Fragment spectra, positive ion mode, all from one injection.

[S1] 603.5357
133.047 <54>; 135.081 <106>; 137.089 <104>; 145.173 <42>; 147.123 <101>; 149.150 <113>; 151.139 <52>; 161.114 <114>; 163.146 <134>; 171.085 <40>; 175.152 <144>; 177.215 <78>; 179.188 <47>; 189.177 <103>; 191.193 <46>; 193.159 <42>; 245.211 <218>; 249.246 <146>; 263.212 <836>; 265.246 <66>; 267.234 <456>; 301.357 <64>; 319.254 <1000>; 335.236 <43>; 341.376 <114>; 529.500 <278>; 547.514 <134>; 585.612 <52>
Tentative composition C39H71O4+. This scan alone may not settle the call. It comes off at 1039 s.

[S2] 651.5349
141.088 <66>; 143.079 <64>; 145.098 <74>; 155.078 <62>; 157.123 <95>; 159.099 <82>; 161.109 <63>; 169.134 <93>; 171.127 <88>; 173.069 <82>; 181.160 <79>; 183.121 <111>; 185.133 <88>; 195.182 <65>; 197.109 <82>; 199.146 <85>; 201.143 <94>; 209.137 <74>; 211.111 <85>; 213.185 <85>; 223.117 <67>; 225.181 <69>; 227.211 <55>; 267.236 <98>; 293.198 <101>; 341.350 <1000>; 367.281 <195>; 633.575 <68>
Ion formula C43H71O4+; adduct and structure open. This scan alone may not settle the call. Much of the strong signal is not assigned to this ion. It comes off at 1000 s.

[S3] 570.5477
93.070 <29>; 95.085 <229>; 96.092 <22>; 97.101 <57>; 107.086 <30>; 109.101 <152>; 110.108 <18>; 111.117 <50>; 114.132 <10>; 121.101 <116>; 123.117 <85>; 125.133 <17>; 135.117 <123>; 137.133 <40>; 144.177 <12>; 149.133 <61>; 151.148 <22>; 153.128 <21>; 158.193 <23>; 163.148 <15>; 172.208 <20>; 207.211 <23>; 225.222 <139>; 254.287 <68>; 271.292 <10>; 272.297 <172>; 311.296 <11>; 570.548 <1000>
Low-mass fragments fit 163.148 C12H19+, 153.128 C10H17O+, 151.148 C11H19+, 149.133 C11H17+, 137.133 C10H17+, 135.117 C10H15+, 125.133 C9H17+, 123.117 C9H15+, 121.101 C9H13+, 111.117 C8H15+, 109.101 C8H13+, 107.086 C8H11+, 97.101 C7H13+, 95.085 C7H11+, 93.070 C7H9+. It comes off at 957 s.

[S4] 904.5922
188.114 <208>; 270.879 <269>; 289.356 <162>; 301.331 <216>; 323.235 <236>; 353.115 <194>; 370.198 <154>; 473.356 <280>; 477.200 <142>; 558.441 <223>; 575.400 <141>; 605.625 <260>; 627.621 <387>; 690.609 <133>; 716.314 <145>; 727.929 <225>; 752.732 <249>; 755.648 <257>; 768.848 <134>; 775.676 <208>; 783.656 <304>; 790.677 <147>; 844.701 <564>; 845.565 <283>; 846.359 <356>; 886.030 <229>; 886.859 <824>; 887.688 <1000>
Tentative composition C47H87NO13P+. Much of the strong signal is not assigned to this ion. It comes off at 1025 s.

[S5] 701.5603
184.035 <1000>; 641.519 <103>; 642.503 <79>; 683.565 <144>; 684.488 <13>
Tentative composition C39H78N2O6P+. This scan alone may not settle the call. It comes off at 1006 s.

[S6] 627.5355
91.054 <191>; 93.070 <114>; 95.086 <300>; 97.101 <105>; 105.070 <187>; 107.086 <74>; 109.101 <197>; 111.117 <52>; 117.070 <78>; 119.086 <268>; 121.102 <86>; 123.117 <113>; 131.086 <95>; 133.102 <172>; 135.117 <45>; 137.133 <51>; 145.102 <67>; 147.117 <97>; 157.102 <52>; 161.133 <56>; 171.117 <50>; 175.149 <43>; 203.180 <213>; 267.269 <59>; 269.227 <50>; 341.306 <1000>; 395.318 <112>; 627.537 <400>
Tentative composition C41H71O4+. It comes off at 1034 s.
Assigned peaks: 91.054 C7H7+; 93.070 C7H9+; 95.086 C7H11+; 97.101 C7H13+; 105.070 C8H9+; 107.086 C8H11+; 109.101 C8H13+; 111.117 C8H15+; 117.070 C9H9+; 119.086 C9H11+; 121.102 C9H13+; 123.117 C9H15+; 131.086 C10H11+; 133.102 C10H13+; 135.117 C10H15+; 137.133 C10H17+; 145.102 C11H13+; 147.117 C11H15+; 157.102 C12H13+; 161.133 C12H17+; 171.117 C13H15+; 175.149 C13H19+; 203.180 C15H23+; 267.269 C18H35O+; 269.227 C20H29+; 341.306 C21H41O3+; 395.318 C24H43O4+; 627.537 C41H71O4+ precursor

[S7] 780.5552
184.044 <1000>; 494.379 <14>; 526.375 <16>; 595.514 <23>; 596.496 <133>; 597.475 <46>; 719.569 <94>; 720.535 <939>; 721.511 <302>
Probably PC 36:5, C44H78NO8P, as [M+H]+. It comes off at 1023 s.
Assigned peaks: 720.535 C42H75NO6P+ (C2H4O2 lost)

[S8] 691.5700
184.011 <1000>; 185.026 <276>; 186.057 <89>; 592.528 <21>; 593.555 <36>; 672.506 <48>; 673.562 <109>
Reads as inorganic or metal-containing ion. This scan alone may not settle the call. It comes off at 1026 s.

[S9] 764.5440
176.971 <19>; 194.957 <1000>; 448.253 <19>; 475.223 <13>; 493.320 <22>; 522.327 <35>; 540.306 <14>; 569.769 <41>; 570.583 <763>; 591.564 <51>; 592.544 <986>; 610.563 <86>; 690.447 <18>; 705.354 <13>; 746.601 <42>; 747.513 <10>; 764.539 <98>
A weak lead: PS 34:0, C40H78NO10P, [M+H]+. This scan alone may not settle the call. It comes off at 966 s.
Assigned peaks: 194.957 C3H2NO7P+•; 570.583 C36H76NO3+; 592.544 C34H75NO4P+; 764.539 C40H79NO10P+ precursor

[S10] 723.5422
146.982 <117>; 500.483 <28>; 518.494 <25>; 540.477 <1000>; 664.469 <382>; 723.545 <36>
A weak lead: SM 34:2;O2, C39H77N2O6P, [M+Na]+. It comes off at 987 s.
Assigned peaks: 146.982 C2H5NaO4P+; 664.469 C36H68NNaO6P+ (C3H9N lost); 723.545 C39H77N2NaO6P+ precursor

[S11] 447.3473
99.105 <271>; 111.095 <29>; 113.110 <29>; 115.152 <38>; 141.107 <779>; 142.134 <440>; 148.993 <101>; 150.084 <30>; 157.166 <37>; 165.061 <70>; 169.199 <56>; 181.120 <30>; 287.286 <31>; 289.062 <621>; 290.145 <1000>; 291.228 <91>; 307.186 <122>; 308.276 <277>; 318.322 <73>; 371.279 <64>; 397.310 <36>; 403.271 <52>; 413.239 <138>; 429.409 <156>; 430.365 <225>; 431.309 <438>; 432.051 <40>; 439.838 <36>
Tentative composition C28H47O4+. This scan alone may not settle the call. Much of the strong signal is not assigned to this ion. It comes off at 960 s.

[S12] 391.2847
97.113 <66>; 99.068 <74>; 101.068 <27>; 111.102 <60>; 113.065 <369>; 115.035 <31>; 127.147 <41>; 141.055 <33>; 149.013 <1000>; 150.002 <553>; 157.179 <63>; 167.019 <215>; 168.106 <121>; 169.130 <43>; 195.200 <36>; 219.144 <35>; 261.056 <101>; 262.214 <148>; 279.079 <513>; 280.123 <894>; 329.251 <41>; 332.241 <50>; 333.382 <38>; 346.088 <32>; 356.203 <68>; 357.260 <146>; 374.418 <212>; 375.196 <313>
Tentative composition C24H39O4+. Much of the strong signal is not assigned to this ion. It comes off at 974 s.

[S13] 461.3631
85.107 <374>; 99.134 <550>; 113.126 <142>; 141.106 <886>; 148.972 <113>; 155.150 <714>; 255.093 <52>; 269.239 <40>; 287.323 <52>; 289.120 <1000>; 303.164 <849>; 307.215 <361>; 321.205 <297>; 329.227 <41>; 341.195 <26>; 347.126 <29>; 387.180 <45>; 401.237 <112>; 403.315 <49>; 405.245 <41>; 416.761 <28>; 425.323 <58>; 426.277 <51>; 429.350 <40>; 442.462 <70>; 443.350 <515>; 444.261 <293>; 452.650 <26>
Ion formula C29H49O4+; adduct and structure open. This scan alone may not settle the call. Much of the strong signal is not assigned to this ion. It comes off at 996 s.

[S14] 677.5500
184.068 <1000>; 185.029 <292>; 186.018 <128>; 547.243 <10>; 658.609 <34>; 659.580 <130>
Reads as inorganic or metal-containing ion. This scan alone may not settle the call. It comes off at 965 s.

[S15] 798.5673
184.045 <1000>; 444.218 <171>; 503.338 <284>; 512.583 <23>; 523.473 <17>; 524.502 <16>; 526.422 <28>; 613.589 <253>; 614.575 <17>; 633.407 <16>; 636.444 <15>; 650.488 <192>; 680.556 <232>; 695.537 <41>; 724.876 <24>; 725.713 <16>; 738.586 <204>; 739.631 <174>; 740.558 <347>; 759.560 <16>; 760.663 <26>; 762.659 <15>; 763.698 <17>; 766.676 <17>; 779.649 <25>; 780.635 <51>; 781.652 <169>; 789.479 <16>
Tentative composition C44H81NO9P+. This scan alone may not settle the call. It comes off at 982 s.

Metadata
Mass spectrometer: LTQ Velos ETD
Sample: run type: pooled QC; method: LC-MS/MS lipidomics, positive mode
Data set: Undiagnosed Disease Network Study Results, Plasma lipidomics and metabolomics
